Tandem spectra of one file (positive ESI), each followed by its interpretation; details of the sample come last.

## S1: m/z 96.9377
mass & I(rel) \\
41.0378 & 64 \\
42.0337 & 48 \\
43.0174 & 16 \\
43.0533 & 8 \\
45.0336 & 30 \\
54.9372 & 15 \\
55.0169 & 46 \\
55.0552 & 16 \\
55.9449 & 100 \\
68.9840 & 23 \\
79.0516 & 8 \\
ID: Not annotated.

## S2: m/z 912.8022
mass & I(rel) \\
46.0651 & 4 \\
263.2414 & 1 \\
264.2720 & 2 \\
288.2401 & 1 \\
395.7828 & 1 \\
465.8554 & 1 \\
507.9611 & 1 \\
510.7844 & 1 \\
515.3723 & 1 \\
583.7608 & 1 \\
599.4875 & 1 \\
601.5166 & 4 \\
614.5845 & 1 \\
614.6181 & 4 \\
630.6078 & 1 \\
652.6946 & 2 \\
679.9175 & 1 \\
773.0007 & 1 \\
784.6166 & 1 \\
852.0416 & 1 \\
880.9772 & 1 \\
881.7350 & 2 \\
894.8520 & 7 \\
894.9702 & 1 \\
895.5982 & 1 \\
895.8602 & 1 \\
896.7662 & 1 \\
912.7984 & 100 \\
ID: Ion formula probably C58H106NO6+.

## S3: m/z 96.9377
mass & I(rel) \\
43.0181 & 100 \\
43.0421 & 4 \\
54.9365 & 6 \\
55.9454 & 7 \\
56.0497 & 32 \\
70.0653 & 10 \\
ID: Unknown.

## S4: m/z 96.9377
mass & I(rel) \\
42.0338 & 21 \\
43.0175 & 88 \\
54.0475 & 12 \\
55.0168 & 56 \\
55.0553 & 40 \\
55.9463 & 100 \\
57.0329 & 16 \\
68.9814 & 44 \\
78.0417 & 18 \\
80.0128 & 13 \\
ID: No confident match or formula.

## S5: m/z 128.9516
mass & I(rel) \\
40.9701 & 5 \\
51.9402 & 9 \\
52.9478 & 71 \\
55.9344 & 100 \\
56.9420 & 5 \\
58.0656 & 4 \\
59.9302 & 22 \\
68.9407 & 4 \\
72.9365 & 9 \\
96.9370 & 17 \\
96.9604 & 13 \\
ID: Reads as inorganic or metal-containing ion.

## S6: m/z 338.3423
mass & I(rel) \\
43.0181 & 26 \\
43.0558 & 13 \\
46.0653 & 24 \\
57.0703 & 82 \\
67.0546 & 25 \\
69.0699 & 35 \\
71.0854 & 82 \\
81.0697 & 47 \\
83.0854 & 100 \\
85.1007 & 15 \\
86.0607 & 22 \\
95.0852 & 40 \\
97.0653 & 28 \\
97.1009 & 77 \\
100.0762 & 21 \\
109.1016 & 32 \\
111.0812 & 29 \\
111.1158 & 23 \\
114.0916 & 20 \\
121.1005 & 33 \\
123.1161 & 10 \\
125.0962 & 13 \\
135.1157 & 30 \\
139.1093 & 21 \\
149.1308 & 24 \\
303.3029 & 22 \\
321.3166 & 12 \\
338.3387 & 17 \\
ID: Tentatively the lipid FA 22:1 amide (C22H43NO, [M+H]+).
Peak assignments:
  43.0181 C2H3O+
  46.0653 C2H8N+
  57.0703 C4H9+
  67.0546 C5H7+
  69.0699 C5H9+
  71.0854 C5H11+
  81.0697 C6H9+
  83.0854 C6H11+
  85.1007 C6H13+
  86.0607 C4H8NO+
  95.0852 C7H11+
  97.0653 C6H9O+
  97.1009 C7H13+
  100.0762 C5H10NO+
  109.1016 C8H13+
  111.0812 C7H11O+
  111.1158 C8H15+
  114.0916 C6H12NO+
  121.1005 C9H13+
  123.1161 C9H15+
  125.0962 C8H13O+
  135.1157 C10H15+
  338.3387 C22H44NO+ precursor

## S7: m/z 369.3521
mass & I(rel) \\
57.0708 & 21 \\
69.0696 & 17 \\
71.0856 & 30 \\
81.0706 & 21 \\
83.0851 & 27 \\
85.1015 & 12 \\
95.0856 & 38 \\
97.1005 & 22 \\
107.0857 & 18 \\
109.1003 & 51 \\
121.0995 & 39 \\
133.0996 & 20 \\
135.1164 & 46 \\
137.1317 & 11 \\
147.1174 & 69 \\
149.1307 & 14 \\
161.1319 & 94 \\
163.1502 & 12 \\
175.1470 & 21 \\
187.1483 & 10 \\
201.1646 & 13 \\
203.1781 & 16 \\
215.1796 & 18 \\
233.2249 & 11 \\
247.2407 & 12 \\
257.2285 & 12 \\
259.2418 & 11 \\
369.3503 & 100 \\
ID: [M+H-2H2O]+ of C27H48O2; a weak lead is 5-beta-cholestan-3-beta,6-beta-diol, CC(C)CCCC(C)C1CCC2C3CC(O)C4CC(O)CCC4(C)C3CCC12C or something close to it. Class: Steroids and steroid derivatives.
Peak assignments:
  69.0696 C5H9+
  71.0856 C5H11+
  81.0706 C6H9+
  83.0851 C6H11+
  85.1015 C6H13+
  95.0856 C7H11+
  97.1005 C7H13+
  107.0857 C8H11+
  109.1003 C8H13+
  135.1164 C10H15+
  137.1317 C10H17+
  147.1174 C11H15+
  161.1319 C12H17+
  175.1470 C13H19+
  187.1483 C14H19+
  215.1796 C16H23+
  259.2418 C19H31+
  369.3503 C27H45+ precursor
Chance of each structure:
  Cholesterol, CC(C)CCCC(C)C1CCC2C3CC=C4CC(O)CCC4(C)C3CCC12C as [M+H-H2O]+: 30%
  5-beta-cholestan-3-beta,6-beta-diol, CC(C)CCCC(C)C1CCC2C3CC(O)C4CC(O)CCC4(C)C3CCC12C as [M+H-2H2O]+: 5%
  none of these: 65%

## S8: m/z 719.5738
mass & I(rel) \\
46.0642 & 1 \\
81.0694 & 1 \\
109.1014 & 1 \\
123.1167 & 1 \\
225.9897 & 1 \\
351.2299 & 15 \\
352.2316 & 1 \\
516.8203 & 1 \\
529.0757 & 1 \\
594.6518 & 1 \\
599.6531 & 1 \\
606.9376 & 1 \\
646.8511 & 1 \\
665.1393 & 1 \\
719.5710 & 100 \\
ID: Low-mass fragments fit 123.1167 C9H15+, 109.1014 C8H13+, 81.0694 C6H9+.

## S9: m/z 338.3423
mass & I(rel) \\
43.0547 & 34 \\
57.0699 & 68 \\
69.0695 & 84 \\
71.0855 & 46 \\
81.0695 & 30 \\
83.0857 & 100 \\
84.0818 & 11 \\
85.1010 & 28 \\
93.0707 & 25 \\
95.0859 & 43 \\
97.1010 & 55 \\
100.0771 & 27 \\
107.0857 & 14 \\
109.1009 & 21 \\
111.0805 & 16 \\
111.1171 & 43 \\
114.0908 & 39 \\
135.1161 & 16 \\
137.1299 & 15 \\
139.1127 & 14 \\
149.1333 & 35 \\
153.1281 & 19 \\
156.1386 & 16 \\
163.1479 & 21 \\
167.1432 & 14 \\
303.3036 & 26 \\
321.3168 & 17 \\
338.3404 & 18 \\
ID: C22H44NO+; most likely C22H43NO as [M+H]+. No structure assigned.
Peak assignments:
  43.0547 C3H7+
  57.0699 C4H9+
  69.0695 C5H9+
  71.0855 C5H11+
  81.0695 C6H9+
  83.0857 C6H11+
  85.1010 C6H13+
  93.0707 C7H9+
  95.0859 C7H11+
  97.1010 C7H13+
  107.0857 C8H11+
  109.1009 C8H13+
  111.0805 C7H11O+
  111.1171 C8H15+
  114.0908 C6H12NO+
  135.1161 C10H15+
  153.1281 C10H17O+
  156.1386 C9H18NO+
  163.1479 C12H19+
  167.1432 C11H19O+
  303.3036 C22H39+
  338.3404 C22H44NO+ precursor

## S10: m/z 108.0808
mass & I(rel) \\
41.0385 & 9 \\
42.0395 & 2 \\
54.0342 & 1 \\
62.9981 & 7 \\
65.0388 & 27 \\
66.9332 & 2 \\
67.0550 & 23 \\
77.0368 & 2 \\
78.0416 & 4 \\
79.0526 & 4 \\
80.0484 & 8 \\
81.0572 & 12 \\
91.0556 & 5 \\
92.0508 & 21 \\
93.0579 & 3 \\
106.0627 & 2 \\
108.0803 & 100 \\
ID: Ion formula probably C7H10N+. This spectrum alone may not be enough to confirm it.
Peak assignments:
  41.0385 C3H5+
  54.0342 C3H4N+
  65.0388 C5H5+
  67.0550 C5H7+
  80.0484 C5H6N+
  108.0803 C7H10N+ precursor

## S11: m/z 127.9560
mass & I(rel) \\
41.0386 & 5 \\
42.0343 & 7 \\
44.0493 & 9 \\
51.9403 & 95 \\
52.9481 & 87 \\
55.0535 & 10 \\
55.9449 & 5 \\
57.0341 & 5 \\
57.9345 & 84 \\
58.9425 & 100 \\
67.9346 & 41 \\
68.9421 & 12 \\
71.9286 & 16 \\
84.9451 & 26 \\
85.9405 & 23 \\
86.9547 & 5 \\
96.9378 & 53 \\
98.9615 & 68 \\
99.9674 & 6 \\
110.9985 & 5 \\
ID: Reads as inorganic or metal-containing ion.

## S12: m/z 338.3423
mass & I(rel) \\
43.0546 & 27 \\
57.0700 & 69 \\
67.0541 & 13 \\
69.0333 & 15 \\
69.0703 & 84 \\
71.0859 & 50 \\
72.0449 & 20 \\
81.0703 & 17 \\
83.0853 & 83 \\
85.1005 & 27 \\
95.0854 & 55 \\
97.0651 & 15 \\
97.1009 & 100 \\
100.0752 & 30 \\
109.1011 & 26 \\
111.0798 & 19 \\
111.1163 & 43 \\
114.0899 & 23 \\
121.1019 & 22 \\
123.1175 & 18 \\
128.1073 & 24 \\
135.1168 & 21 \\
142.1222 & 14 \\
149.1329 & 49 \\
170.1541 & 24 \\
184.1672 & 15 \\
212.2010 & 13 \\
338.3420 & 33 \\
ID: C22H44NO+; most likely C22H43NO as [M+H]+. No structure assigned.
Peak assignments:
  43.0546 C3H7+
  57.0700 C4H9+
  67.0541 C5H7+
  69.0333 C4H5O+
  69.0703 C5H9+
  71.0859 C5H11+
  72.0449 C3H6NO+
  81.0703 C6H9+
  83.0853 C6H11+
  85.1005 C6H13+
  95.0854 C7H11+
  97.0651 C6H9O+
  97.1009 C7H13+
  100.0752 C5H10NO+
  109.1011 C8H13+
  111.0798 C7H11O+
  111.1163 C8H15+
  121.1019 C9H13+
  123.1175 C9H15+
  128.1073 C7H14NO+
  135.1168 C10H15+
  142.1222 C8H16NO+
  149.1329 C11H17+
  170.1541 C10H20NO+
  212.2010 C13H26NO+
  338.3420 C22H44NO+ precursor

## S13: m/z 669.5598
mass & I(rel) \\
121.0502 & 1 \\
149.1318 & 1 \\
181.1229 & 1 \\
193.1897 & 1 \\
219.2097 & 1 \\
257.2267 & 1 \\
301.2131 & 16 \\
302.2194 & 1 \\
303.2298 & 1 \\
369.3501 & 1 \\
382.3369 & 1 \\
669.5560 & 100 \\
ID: Tentatively the lipid CE 18:3 (C45H74O2, [M+Na]+).
Peak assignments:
  149.1318 C11H17+
  181.1229 C11H17O2+
  219.2097 C16H27+
  257.2267 C19H29+
  301.2131 C18H30NaO2+
  303.2298 C18H32NaO2+
  369.3501 C27H45+
  669.5560 C45H74NaO2+ precursor

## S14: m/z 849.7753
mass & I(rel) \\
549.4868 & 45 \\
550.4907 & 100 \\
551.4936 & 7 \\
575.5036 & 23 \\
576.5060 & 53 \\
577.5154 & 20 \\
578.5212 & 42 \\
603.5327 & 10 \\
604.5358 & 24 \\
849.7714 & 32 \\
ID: Ion formula C53H102NO6+; adduct and structure open. The selected precursor is its M+1 isotope peak.

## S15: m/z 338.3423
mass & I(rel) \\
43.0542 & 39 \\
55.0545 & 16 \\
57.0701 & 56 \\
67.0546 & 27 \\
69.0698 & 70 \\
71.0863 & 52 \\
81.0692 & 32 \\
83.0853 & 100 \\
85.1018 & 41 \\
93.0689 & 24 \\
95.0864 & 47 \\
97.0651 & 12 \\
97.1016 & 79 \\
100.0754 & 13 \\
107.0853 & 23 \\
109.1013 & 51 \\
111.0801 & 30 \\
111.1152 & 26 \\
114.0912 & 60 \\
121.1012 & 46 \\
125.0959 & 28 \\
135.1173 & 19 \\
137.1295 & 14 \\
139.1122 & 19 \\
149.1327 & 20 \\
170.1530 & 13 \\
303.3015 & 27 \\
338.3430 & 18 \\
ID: Tentatively the lipid FA 22:1 amide (C22H43NO, [M+H]+).
Peak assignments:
  43.0542 C3H7+
  55.0545 C4H7+
  57.0701 C4H9+
  67.0546 C5H7+
  69.0698 C5H9+
  71.0863 C5H11+
  81.0692 C6H9+
  83.0853 C6H11+
  85.1018 C6H13+
  93.0689 C7H9+
  95.0864 C7H11+
  97.0651 C6H9O+
  97.1016 C7H13+
  100.0754 C5H10NO+
  107.0853 C8H11+
  109.1013 C8H13+
  111.0801 C7H11O+
  114.0912 C6H12NO+
  121.1012 C9H13+
  125.0959 C8H13O+
  135.1173 C10H15+
  139.1122 C9H15O+
  149.1327 C11H17+
  170.1530 C10H20NO+
  338.3430 C22H44NO+ precursor

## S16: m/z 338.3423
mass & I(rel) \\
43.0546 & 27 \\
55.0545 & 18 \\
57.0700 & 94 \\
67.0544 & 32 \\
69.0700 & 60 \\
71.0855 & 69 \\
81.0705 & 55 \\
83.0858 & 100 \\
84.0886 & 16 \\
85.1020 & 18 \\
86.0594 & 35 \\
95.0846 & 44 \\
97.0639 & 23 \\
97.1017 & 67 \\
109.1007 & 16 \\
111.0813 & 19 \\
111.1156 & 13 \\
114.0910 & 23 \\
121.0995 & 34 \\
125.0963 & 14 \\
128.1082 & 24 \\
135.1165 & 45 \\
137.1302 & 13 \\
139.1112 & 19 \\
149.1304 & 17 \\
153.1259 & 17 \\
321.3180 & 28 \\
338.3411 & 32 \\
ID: Tentatively the lipid FA 22:1 amide (C22H43NO, [M+H]+).
Peak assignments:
  43.0546 C3H7+
  55.0545 C4H7+
  57.0700 C4H9+
  67.0544 C5H7+
  69.0700 C5H9+
  71.0855 C5H11+
  81.0705 C6H9+
  83.0858 C6H11+
  85.1020 C6H13+
  86.0594 C4H8NO+
  95.0846 C7H11+
  97.0639 C6H9O+
  97.1017 C7H13+
  109.1007 C8H13+
  111.0813 C7H11O+
  114.0910 C6H12NO+
  125.0963 C8H13O+
  135.1165 C10H15+
  139.1112 C9H15O+
  338.3411 C22H44NO+ precursor

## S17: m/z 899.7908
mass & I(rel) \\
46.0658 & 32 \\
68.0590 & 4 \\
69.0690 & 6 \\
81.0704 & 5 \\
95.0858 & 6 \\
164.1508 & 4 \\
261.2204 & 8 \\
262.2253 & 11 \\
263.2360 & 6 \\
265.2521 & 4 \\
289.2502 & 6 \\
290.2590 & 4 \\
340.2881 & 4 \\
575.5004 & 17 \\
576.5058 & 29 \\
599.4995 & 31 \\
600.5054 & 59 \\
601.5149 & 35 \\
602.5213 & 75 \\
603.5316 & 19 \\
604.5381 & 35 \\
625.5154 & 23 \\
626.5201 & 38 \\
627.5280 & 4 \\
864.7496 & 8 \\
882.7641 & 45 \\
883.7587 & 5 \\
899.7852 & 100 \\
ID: Precursor loses H2O + NH3 to 864.7496. Low-mass fragments fit 95.0858 C7H11+.

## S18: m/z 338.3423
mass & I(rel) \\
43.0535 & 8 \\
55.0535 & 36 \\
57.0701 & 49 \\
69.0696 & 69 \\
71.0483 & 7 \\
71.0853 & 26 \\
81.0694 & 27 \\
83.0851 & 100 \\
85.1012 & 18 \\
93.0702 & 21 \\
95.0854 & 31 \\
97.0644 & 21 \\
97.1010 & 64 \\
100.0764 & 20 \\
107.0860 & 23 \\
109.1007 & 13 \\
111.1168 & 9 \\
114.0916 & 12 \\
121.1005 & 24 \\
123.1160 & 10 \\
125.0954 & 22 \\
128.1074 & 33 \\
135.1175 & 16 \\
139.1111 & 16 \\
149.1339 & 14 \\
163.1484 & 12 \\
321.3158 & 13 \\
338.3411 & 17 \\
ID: C22H44NO+; most likely C22H43NO as [M+H]+. No structure assigned.
Peak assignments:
  43.0535 C3H7+
  55.0535 C4H7+
  57.0701 C4H9+
  69.0696 C5H9+
  71.0483 C4H7O+
  71.0853 C5H11+
  81.0694 C6H9+
  83.0851 C6H11+
  85.1012 C6H13+
  93.0702 C7H9+
  95.0854 C7H11+
  97.0644 C6H9O+
  97.1010 C7H13+
  100.0764 C5H10NO+
  107.0860 C8H11+
  109.1007 C8H13+
  111.1168 C8H15+
  114.0916 C6H12NO+
  121.1005 C9H13+
  123.1160 C9H15+
  125.0954 C8H13O+
  128.1074 C7H14NO+
  135.1175 C10H15+
  139.1111 C9H15O+
  163.1484 C12H19+
  338.3411 C22H44NO+ precursor

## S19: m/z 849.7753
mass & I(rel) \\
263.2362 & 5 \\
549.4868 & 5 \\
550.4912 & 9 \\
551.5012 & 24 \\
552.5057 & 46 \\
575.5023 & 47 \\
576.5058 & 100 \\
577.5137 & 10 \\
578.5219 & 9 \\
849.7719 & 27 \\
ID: Ion formula C53H102NO6+; adduct and structure open. The selected precursor is its M+1 isotope peak.

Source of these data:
Source: Homo sapiens
Acquired on: 6545 Q-TOF LC/MS
Study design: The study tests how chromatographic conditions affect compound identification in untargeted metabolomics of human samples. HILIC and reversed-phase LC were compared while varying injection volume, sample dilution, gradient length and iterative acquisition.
Dose: 15 uL injection
Dataset: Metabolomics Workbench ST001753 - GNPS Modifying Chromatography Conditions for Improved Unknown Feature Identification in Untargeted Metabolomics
